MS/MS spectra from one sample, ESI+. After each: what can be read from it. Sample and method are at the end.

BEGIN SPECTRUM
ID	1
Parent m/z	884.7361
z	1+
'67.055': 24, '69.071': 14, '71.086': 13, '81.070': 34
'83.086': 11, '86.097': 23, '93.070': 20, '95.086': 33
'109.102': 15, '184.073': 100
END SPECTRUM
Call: Low-mass fragments fit 109.102 C8H13+, 95.086 C7H11+, 93.070 C7H9+, 86.097 C5H12N+, 83.086 C6H11+, 81.070 C6H9+, 71.086 C5H11+, 69.071 C5H9+, 67.055 C5H7+. No formula scored well. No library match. Eluted at 11.6 min.

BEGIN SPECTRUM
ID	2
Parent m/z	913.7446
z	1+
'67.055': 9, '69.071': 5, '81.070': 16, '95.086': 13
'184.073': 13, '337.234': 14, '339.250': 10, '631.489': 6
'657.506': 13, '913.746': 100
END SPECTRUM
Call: Low-mass fragments fit 95.086 C7H11+, 81.070 C6H9+, 69.071 C5H9+, 67.055 C5H7+. No formula scored well. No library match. Eluted at 11.6 min.

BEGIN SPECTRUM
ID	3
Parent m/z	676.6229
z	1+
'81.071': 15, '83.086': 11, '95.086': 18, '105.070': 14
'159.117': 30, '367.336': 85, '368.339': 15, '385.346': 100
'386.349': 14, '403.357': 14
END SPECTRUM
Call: Ion C43H82NO4+, likely [M+NH4]+ of C43H78O4; structure open. Class: Steroids and steroid derivatives. Eluted at 11.7 min.
Peak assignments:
- 403.357 = C27H47O2+
- 367.336 = C27H43+
- 159.117 = C12H15+
- 105.070 = C8H9+
- 95.086 = C7H11+
- 83.086 = C6H11+
- 81.071 = C6H9+

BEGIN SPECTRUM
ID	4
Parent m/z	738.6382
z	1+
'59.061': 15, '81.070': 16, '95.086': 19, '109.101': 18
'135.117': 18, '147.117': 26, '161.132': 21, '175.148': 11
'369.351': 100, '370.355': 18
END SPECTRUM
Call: [M+NH4]+ of C48H80O4; a weak lead is CCCCCC1CCC(C2CCC(OC(=O)CCC(=O)OC3CCC4(C)C(=CCC5C4CCC4(C)C(C(C)CCCC(C)C)CCC54)C3)CC2)CC1 or something close to it. Class: Steroids and steroid derivatives. Eluted at 11.8 min.
Ranked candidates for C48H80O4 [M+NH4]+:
- CCCCCC1CCC(C2CCC(OC(=O)CCC(=O)OC3CCC4(C)C(=CCC5C4CCC4(C)C(C(C)CCCC(C)C)CCC54)C3)CC2)CC1: 22%
- CCCCCc1cc(CO)c(CCCCCCCCCCC(=O)OC2CCC3(C)C(=CCC4C3CCC3(C)C(C(C)CCCC(C)C)CCC43)C2)o1 (in silico): 3%
- none of these: 75%
Peak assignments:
- 369.351 = C27H45+
- 175.148 = C13H19+
- 161.132 = C12H17+
- 147.117 = C11H15+
- 135.117 = C10H15+
- 109.101 = C8H13+
- 95.086 = C7H11+
- 81.070 = C6H9+

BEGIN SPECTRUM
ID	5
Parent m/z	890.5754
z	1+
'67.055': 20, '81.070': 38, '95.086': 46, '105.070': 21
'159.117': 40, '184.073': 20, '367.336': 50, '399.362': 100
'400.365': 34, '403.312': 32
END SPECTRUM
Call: Tentative composition C46H85NO13P+. The call may need more than this one scan. Eluted at 11.9 min.
Peak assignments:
- 399.362 = C28H47O+
- 367.336 = C27H43+
- 159.117 = C12H15+
- 105.070 = C8H9+
- 95.086 = C7H11+
- 81.070 = C6H9+
- 67.055 = C5H7+

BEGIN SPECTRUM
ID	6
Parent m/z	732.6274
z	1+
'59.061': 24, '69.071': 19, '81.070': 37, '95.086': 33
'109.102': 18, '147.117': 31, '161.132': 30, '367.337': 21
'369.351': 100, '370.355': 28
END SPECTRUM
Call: A weak lead: CE 22:5;O, C49H78O3, [M+NH4]+. Eluted at 11.9 min.
Peak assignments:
- 369.351 = C27H45+
- 367.337 = C27H43+
- 161.132 = C12H17+
- 147.117 = C11H15+
- 109.102 = C8H13+
- 95.086 = C7H11+
- 81.070 = C6H9+
- 69.071 = C5H9+

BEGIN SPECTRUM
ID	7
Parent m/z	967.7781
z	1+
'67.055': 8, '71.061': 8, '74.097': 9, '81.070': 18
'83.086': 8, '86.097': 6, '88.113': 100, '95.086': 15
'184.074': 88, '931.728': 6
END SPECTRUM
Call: Low-mass fragments fit 95.086 C7H11+, 88.113 C5H14N+, 86.097 C5H12N+, 83.086 C6H11+, 81.070 C6H9+, 74.097 C4H12N+, 71.061 C3H7N2+, 67.055 C5H7+. No formula scored well. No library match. Eluted at 12.0 min.

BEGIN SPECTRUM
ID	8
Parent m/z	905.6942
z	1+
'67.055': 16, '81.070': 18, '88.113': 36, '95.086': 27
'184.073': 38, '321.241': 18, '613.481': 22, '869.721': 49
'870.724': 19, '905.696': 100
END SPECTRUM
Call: Mass differences fit HCl to 869.721. Low-mass fragments fit 95.086 C7H11+, 88.113 C5H14N+, 81.070 C6H9+, 67.055 C5H7+. No formula scored well. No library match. Eluted at 12.0 min.

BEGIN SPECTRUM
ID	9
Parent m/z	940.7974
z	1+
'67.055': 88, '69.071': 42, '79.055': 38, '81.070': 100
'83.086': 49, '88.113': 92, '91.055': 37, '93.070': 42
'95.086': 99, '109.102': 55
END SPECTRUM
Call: Tentative composition C57H107NNaO7+. Another ion of the same compound would help confirm this. Eluted at 12.2 min.
Peak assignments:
- 109.102 = C8H13+
- 95.086 = C7H11+
- 93.070 = C7H9+
- 91.055 = C7H7+
- 88.113 = C5H14N+
- 83.086 = C6H11+
- 81.070 = C6H9+
- 79.055 = C6H7+
- 69.071 = C5H9+
- 67.055 = C5H7+

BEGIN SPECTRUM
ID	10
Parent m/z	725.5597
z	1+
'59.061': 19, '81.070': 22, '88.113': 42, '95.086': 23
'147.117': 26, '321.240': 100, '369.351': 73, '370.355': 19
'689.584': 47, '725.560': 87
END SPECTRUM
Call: Mass differences fit HCl to 689.584. Low-mass fragments fit 147.117 C11H15+, 95.086 C7H11+, 88.113 C5H14N+, 81.070 C6H9+, 59.061 C2H7N2+. No formula scored well. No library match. Eluted at 12.2 min.

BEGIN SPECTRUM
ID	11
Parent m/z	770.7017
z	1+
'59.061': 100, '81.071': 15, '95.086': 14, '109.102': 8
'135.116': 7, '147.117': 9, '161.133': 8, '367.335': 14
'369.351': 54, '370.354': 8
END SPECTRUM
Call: Low-mass fragments fit 161.133 C12H17+, 147.117 C11H15+, 109.102 C8H13+, 95.086 C7H11+, 81.071 C6H9+, 59.061 C2H7N2+. No formula scored well. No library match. Eluted at 12.2 min.

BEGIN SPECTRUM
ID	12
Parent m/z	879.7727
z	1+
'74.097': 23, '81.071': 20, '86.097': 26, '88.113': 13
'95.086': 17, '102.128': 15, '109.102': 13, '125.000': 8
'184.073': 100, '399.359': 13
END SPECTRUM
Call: Low-mass fragments fit 109.102 C8H13+, 102.128 C6H16N+, 95.086 C7H11+, 88.113 C5H14N+, 86.097 C5H12N+, 81.071 C6H9+, 74.097 C4H12N+. No formula scored well. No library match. Eluted at 12.2 min.

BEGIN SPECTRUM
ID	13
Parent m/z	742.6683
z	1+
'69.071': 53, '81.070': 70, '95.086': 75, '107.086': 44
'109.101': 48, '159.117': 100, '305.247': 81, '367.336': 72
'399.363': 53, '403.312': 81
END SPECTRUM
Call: Ranked ion formulas (unconfirmed): C48H88NO4+, score 0.66. Under C48H88NO4+: assigned ions: 399.363 C28H47O+, 367.336 C27H43+, 305.247 C20H33O2+, 159.117 C12H15+, 109.101 C8H13+, 107.086 C8H11+, 95.086 C7H11+, 81.070 C6H9+, 69.071 C5H9+. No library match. Eluted at 12.4 min.

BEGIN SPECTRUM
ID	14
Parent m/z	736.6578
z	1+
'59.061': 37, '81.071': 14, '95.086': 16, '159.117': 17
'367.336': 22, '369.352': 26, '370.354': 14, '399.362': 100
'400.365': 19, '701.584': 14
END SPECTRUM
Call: Low-mass fragments fit 159.117 C12H15+, 95.086 C7H11+, 81.071 C6H9+, 59.061 C2H7N2+. No formula scored well. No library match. Eluted at 12.4 min.

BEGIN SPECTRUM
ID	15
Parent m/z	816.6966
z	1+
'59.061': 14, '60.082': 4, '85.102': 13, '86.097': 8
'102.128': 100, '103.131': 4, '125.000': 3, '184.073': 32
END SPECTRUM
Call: Low-mass fragments fit 102.128 C6H16N+, 86.097 C5H12N+, 85.102 C6H13+, 59.061 C2H7N2+. No formula scored well. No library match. Eluted at 12.7 min.

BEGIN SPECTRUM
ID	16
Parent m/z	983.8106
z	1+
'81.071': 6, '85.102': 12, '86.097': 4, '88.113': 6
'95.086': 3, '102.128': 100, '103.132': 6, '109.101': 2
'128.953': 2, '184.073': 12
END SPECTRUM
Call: Low-mass fragments fit 102.128 C6H16N+, 88.113 C5H14N+, 85.102 C6H13+, 81.071 C6H9+. No formula scored well. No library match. Eluted at 12.8 min.

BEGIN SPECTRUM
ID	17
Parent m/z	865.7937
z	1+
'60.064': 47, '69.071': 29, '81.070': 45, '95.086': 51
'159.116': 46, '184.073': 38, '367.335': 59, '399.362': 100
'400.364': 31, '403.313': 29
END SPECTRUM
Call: Low-mass fragments fit 95.086 C7H11+, 81.070 C6H9+, 69.071 C5H9+. No formula scored well. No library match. Eluted at 13.3 min.

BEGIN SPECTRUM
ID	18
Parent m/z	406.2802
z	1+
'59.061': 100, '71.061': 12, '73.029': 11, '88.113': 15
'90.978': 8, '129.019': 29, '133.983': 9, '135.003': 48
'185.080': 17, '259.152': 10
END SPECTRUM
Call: Tentative composition C20H40NO7+. The call may need more than this one scan. Much of the strong signal is not assigned to this ion. Eluted at 13.7 min.

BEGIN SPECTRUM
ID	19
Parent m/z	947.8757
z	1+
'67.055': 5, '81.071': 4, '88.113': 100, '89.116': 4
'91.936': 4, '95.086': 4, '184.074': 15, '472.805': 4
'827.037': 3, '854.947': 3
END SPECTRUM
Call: Tentative composition C60H116NO6+. The selected precursor is its M+1 isotope peak. Eluted at 13.8 min.

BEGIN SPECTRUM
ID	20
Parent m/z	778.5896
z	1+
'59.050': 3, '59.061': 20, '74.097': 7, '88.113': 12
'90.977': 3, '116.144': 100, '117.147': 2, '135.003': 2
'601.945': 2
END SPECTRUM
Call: Low-mass fragments fit 116.144 C7H18N+, 88.113 C5H14N+, 74.097 C4H12N+, 59.061 C2H7N2+. No formula scored well. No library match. Eluted at 14.2 min.

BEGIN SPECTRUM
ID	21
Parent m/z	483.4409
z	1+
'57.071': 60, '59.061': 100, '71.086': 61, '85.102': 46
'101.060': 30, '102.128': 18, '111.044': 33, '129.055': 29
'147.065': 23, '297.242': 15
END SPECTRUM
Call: Ion C30H59O4+, likely [M+H]+ of C30H58O4; structure open. Class: Fatty Acyls. This scan alone may not settle the call. Eluted at 14.9 min.
Ranked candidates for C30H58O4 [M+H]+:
- bis(10-methylundecyl) hexanedioate, CC(C)CCCCCCCCCOC(=O)CCCCC(=O)OCCCCCCCCCC(C)C: 21%
- didodecyl hexanedioate, CCCCCCCCCCCCOC(=O)CCCCC(=O)OCCCCCCCCCCCC: 8%
- bis(2-ethyldecyl) hexanedioate, CCCCCCCCC(CC)COC(=O)CCCCC(=O)OCC(CC)CCCCCCCC: 4%
- bis(2-butyloctyl) hexanedioate, CCCCCCC(CCCC)COC(=O)CCCCC(=O)OCC(CCCC)CCCCCC: 4%
- none of these: 63%
Peak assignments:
- 297.242 = C18H33O3+
- 147.065 = C6H11O4+
- 129.055 = C6H9O3+
- 111.044 = C6H7O2+
- 101.060 = C5H9O2+
- 85.102 = C6H13+
- 71.086 = C5H11+
- 57.071 = C4H9+

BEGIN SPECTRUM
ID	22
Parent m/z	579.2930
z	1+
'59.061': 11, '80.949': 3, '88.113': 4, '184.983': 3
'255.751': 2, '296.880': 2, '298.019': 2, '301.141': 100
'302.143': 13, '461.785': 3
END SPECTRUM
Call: Tentative composition C32H44NaO8+. This scan alone may not settle the call. Eluted at 15.3 min.
Peak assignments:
- 301.141 = C16H22NaO4+

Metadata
Source: Homo sapiens
Preparation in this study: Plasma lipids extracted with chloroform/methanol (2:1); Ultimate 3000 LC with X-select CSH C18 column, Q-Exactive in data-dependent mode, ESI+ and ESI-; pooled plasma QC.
Extract: chloroform/methanol (2:1)
Material: plasma
Study: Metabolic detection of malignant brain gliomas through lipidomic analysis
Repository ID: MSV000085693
